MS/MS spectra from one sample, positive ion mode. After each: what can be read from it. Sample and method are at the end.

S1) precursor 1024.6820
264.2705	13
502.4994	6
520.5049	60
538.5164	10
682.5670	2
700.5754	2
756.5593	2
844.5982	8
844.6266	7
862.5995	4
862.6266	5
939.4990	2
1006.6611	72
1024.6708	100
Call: Ion formula C52H98NO18+; adduct and structure open. RT = 5.7 min

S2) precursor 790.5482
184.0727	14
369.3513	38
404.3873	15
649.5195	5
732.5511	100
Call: Tentative composition C42H79NO10P+. What was isolated is the M+2 isotope of that ion. RT = 6.0 min

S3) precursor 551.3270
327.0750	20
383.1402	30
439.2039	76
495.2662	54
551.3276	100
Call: Tentatively bis(2,4-ditert-butylphenyl) phenyl phosphate, CC(C)(C)c1ccc(OP(=O)(Oc2ccccc2)Oc2ccc(C(C)(C)C)cc2C(C)(C)C)c(C(C)(C)C)c1 (C34H47O4P, [M+H]+). Likely class: Organic phosphoric acids and derivatives. RT = 5.6 min.
Peak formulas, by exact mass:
- 551.3276 = C34H48O4P+ precursor
- 495.2662 = C30H40O4P+
- 439.2039 = C26H32O4P+
- 383.1402 = C22H24O4P+
Structure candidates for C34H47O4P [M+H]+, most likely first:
- 55% bis(2,4-ditert-butylphenyl) phenyl phosphate, CC(C)(C)c1ccc(OP(=O)(Oc2ccccc2)Oc2ccc(C(C)(C)C)cc2C(C)(C)C)c(C(C)(C)C)c1
- 45% none of these

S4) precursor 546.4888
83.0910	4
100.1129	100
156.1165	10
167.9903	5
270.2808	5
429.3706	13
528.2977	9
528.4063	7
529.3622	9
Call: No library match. Candidate ion formulas, none certain: C35H64NO3+ (score 0.19, explains 37%). Fragments with one fitting formula: 100.1129 C6H14N+. RT = 5.5 min

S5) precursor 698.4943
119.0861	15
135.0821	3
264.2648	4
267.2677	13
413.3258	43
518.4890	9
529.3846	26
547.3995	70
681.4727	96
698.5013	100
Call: Tentative composition C42H68NO7+. RT = 5.8 min.
Peak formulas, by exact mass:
- 698.5013 = C42H68NO7+ precursor
- 681.4727 = C42H65O7+
- 547.3995 = C33H55O6+
- 413.3258 = C24H45O5+
- 267.2677 = C18H35O+
- 119.0861 = C9H11+
Structure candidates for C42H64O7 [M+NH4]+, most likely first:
- 23% CCCCCCCCCCCCCCCCCC(=O)OCC(O)C1OC(c2ccc(C)c(C)c2)OC2COC(c3ccc(C)c(C)c3)OC21
- 77% none of these

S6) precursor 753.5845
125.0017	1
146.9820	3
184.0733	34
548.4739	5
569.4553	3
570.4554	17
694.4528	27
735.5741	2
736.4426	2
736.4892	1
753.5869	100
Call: Ion C43H82N2O6P+, likely [M+H]+ of C43H81N2O6P; structure open. RT = 5.6 min.
Peak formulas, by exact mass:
- 753.5869 = C43H82N2O6P+ precursor
- 184.0733 = C5H15NO4P+

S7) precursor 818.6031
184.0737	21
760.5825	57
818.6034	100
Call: Tentative composition C48H85NO7P+. A better scan would help confirm this. RT = 6.5 min

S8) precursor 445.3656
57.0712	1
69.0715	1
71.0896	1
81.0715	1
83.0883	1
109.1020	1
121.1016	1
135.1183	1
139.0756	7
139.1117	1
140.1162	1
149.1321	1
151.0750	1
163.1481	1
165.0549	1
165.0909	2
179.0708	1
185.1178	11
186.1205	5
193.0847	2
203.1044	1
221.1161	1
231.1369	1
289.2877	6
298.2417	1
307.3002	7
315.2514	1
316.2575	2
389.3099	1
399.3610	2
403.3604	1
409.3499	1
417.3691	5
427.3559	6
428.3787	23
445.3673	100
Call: Ion formula C29H49O3+; adduct and structure open. A better scan would help confirm this. RT = 5.5 min

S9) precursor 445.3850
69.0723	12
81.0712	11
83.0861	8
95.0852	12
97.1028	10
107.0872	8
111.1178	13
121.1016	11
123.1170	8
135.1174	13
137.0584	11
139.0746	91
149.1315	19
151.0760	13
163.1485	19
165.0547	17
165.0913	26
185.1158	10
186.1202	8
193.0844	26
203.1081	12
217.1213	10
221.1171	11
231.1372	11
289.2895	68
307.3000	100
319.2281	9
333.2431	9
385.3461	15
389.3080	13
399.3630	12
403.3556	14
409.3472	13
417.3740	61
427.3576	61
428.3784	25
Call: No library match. No confident formula. Fragments with one fitting formula: 163.1485 C12H19+, 135.1174 C10H15+, 123.1170 C9H15+, 121.1016 C9H13+, 111.1178 C8H15+, 95.0852 C7H11+, 83.0861 C6H11+. RT = 5.9 min

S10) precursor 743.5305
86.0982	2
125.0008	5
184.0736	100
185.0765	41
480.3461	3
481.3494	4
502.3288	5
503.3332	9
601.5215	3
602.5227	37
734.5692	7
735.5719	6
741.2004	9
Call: Probably PC 32:4, C40H72NO8P, as [M+NH4]+. RT = 6.5 min.
Peak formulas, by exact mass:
- 502.3288 = C26H49NO6P+
- 184.0736 = C5H15NO4P+
- 125.0008 = C2H6O4P+

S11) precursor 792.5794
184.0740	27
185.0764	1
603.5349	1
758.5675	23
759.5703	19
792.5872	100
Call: Tentative composition C46H81NO7P+. What was isolated is the M+2 isotope of that ion. RT = 6.2 min

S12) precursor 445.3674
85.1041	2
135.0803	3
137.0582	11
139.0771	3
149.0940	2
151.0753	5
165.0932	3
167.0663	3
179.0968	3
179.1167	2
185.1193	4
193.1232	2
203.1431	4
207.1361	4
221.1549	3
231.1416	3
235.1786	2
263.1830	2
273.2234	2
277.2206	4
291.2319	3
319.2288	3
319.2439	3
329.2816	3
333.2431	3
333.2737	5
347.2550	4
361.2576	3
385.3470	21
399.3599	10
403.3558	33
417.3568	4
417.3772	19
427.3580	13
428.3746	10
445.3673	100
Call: Tentative composition C29H49O3+. A better scan would help confirm this. RT = 6.4 min

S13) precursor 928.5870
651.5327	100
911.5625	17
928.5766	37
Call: A weak lead: PI 40:6, C49H83O13P, [M+NH4]+. RT = 5.9 min.
Peak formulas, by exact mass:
- 911.5625 = C49H84O13P+

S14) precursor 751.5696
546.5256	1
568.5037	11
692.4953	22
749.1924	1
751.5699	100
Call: Tentative composition C41H81N2NaO6P+. RT = 6.0 min

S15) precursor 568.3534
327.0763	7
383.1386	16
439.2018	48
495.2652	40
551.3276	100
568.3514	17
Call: Ion C34H51NO4P+, likely [M+NH4]+ of C34H47O4P; structure open. RT = 5.6 min.
Peak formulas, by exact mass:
- 568.3514 = C34H51NO4P+ precursor
- 551.3276 = C34H48O4P+
- 495.2652 = C30H40O4P+
- 439.2018 = C26H32O4P+
Structure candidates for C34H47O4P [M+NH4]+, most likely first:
- 22% bis(2,4-ditert-butylphenyl) phenyl phosphate, CC(C)(C)c1ccc(OP(=O)(Oc2ccccc2)Oc2ccc(C(C)(C)C)cc2C(C)(C)C)c(C(C)(C)C)c1
- 12% CC(C)(C)c1ccc(OP(=O)(Oc2ccc(C(C)(C)C)cc2)Oc2ccc(C(C)(C)C)cc2C(C)(C)C)cc1 (in silico)
- 66% none of these

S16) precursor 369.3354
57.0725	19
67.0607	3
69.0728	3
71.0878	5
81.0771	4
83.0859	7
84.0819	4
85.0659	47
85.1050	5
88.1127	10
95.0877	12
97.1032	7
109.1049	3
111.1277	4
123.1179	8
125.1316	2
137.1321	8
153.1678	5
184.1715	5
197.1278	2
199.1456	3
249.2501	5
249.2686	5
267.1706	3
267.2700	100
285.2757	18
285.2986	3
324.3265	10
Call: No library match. No confident formula. Fragments with one fitting formula: 137.1321 C10H17+, 123.1179 C9H15+, 88.1127 C5H14N+, 85.0659 C5H9O+, 83.0859 C6H11+. RT = 5.5 min

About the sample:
Source: Homo sapiens
Study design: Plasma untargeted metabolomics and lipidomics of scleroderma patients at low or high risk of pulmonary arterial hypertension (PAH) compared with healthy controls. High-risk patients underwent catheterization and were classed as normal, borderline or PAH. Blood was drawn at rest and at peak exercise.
Sample: material: plasma; method: reversed-phase LC-MS, positive mode, QTOF; treatment: peak exercise; clinical group: scleroderma, high risk, normal pulmonary pressures
Dataset: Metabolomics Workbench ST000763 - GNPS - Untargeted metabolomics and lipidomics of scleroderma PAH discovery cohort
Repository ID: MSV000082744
